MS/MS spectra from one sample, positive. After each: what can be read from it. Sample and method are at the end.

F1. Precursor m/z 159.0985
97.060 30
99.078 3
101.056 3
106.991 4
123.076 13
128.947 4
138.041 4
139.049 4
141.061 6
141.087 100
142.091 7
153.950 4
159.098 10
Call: Neutral losses: H2O to 141.087, 2 H2O to 123.076. Observed at 103 s.

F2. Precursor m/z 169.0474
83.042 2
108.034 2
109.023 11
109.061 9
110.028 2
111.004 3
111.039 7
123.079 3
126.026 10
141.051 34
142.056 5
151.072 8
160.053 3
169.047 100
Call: The ion is C8H9O4+. A better scan would help confirm this. Observed at 127 s.

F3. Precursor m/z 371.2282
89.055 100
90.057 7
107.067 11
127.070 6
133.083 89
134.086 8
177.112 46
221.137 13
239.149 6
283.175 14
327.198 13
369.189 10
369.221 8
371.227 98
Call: The ion is C16H35O9+. A better scan would help confirm this. Much of the strong signal is not assigned to this ion. Observed at 143 s.

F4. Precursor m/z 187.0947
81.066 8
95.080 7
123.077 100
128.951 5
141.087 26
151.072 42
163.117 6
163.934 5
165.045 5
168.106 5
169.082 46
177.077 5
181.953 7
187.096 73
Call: The ion is C9H15O4+. A better scan would help confirm this. Observed at 145 s.

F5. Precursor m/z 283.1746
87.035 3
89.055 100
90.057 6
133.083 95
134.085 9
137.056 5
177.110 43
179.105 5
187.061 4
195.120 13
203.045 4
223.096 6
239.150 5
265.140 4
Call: The ion is C12H27O7+. A better scan would help confirm this. Much of the strong signal is not assigned to this ion. Observed at 131 s.

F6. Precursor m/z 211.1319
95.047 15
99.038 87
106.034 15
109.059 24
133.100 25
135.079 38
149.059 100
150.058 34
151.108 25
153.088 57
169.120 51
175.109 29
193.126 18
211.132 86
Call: Best ion formula, uncertain: C12H19O3+. Observed at 140 s.

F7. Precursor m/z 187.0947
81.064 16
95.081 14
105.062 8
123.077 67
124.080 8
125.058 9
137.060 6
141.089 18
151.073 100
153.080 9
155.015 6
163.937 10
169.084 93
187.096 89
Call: The ion is C9H15O4+. A better scan would help confirm this. Observed at 138 s.

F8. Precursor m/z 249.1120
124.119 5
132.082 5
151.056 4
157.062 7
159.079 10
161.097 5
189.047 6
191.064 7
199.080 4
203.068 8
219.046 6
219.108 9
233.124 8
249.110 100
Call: Best ion formula, uncertain: C14H17O4+. Observed at 143 s.

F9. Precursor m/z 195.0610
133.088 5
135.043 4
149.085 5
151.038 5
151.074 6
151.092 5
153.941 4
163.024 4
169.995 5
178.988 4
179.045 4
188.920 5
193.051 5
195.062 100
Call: Best ion formula, uncertain: C8H12NaO4+. A better scan would help confirm this. Observed at 111 s.

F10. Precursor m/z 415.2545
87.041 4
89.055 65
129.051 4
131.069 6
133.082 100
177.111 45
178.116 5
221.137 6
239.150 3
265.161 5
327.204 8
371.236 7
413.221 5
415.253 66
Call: The ion is C18H39O10+. A better scan would help confirm this. Much of the strong signal is not assigned to this ion. Observed at 147 s.

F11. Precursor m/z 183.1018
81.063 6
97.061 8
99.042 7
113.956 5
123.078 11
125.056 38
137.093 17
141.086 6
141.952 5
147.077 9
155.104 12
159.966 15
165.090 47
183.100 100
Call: The ion is C10H15O3+. A better scan would help confirm this. Observed at 123 s.

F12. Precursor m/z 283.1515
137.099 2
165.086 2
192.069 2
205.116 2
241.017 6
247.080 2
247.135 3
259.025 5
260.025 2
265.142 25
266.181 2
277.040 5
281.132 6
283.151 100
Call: Best ion formula, uncertain: C15H23O5+. A better scan would help confirm this. Observed at 144 s.
Fragment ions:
- 283.151 precursor
- 265.142 C15H21O4+
Possible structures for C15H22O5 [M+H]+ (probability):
- artemisinin, CC1CCC2C(C)C(=O)OC3OC4(C)CCC1C32OO4 11%
- 11-O-debenzoyltashironin, CC1CCC2(O)C13CC(=O)C1(C)C(O)(OCC21C)C3O 5%
- C=C1C(O)OC2OC3(C)CCC4C(C)CCC1C24OO3 4%
- none of these 80%

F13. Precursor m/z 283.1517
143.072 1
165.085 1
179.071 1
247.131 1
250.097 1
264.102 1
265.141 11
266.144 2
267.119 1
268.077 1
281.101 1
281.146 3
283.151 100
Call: Best ion formula, uncertain: C15H23O5+. A better scan would help confirm this. Observed at 146 s.
Fragment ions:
- 283.151 precursor
- 265.141 C15H21O4+
- 247.131 C15H19O3+
- 179.071 C10H11O3+
Possible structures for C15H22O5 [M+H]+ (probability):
- artemisinin, CC1CCC2C(C)C(=O)OC3OC4(C)CCC1C32OO4 11%
- 11-O-debenzoyltashironin, CC1CCC2(O)C13CC(=O)C1(C)C(O)(OCC21C)C3O 5%
- C=C1C(O)OC2OC3(C)CCC4C(C)CCC1C24OO3 4%
- none of these 80%

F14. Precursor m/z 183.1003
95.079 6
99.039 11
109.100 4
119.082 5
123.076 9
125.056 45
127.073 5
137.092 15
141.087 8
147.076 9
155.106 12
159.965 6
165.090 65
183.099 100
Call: Best ion formula, uncertain: C10H15O3+. Observed at 125 s.

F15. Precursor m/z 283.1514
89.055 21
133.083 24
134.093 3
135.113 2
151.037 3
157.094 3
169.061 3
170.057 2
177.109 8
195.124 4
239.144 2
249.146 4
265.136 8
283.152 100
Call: Best ion formula, uncertain: C15H23O5+. A better scan would help confirm this. Observed at 130 s.

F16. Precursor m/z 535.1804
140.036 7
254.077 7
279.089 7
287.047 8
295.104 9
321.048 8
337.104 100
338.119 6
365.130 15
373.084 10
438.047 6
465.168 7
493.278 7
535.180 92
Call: Best ion formula, uncertain: C25H26F3N4O6+. A better scan would help confirm this. Observed at 117 s.

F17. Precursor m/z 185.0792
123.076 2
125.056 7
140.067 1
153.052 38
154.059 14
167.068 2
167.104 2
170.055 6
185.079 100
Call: The ion is C9H13O4+. A better scan would help confirm this. Observed at 137 s.

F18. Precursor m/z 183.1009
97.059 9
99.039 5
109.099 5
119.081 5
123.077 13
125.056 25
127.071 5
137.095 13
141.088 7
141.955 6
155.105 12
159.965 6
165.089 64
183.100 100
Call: Ion C10H15O3+, likely [M+H]+ of C10H14O3; structure open. A better scan would help confirm this. Observed at 124 s.
Fragment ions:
- 183.100 precursor
- 165.089 C10H13O2+
- 155.105 C9H15O2+
- 137.095 C9H13O+
- 109.099 C8H13+

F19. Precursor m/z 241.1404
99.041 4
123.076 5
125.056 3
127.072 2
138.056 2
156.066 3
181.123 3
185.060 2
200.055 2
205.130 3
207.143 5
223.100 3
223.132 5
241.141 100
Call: Best ion formula, uncertain: C13H21O4+. This spectrum alone may not be enough to confirm it. Observed at 141 s.

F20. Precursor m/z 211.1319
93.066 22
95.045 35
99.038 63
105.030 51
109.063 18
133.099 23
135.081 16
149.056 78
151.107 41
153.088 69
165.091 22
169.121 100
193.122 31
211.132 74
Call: The ion is C12H19O3+. A better scan would help confirm this. Much of the strong signal is not assigned to this ion. Observed at 142 s.

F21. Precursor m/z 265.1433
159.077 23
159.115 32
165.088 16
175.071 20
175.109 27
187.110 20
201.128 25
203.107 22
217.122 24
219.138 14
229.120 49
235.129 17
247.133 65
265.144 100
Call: The ion is C15H21O4+. Observed at 130 s.

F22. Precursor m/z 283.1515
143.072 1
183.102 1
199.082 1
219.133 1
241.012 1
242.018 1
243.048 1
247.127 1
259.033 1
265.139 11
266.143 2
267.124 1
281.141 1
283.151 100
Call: Best ion formula, uncertain: C15H23O5+. A better scan would help confirm this. Observed at 145 s.

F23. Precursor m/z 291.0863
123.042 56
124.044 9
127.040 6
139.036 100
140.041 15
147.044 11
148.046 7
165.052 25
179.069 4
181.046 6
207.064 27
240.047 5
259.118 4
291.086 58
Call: The ion is C15H15O6+. A better scan would help confirm this. Much of the strong signal is not assigned to this ion. Observed at 124 s.

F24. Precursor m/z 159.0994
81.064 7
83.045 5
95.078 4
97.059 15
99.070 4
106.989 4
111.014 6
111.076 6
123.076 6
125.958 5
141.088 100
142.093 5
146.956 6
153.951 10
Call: Best ion formula, uncertain: C6H16NaO3+. Another ion of the same compound would help confirm this. Observed at 103 s.
Fragment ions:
- 141.088 C6H14NaO2+
- 83.045 C3H8NaO+

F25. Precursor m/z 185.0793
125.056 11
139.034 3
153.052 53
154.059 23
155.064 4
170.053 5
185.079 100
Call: The ion is C9H13O4+. Possibly formed in the source. Observed at 136 s.

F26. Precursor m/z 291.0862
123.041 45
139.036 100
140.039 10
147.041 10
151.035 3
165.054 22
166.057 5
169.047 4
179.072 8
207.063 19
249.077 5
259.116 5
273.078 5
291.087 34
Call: The ion is C15H15O6+. A better scan would help confirm this. Much of the strong signal is not assigned to this ion. Observed at 125 s.

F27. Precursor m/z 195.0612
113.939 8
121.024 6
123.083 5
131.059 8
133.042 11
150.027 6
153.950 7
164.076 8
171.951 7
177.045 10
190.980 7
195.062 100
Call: Best ion formula, uncertain: C8H12NaO4+. A better scan would help confirm this. Observed at 110 s.

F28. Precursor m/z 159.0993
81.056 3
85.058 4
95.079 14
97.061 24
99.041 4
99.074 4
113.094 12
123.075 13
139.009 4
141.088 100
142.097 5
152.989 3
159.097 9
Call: Best ion formula, uncertain: C6H16NaO3+. Another ion of the same compound would help confirm this. Observed at 109 s.
Fragment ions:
- 159.097 precursor
- 141.088 C6H14NaO2+
- 99.041 C3H8NaO2+
- 97.061 C4H10NaO+

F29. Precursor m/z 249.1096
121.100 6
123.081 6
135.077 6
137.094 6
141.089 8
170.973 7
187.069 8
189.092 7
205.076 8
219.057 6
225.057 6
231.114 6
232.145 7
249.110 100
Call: Best ion formula, uncertain: C14H17O4+. A better scan would help confirm this. Observed at 144 s.

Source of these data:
Sample origin: Homo sapiens
MS platform: maXis
Material: skin
Clinical group: healthy
Data set: DrugMetabolism
Repository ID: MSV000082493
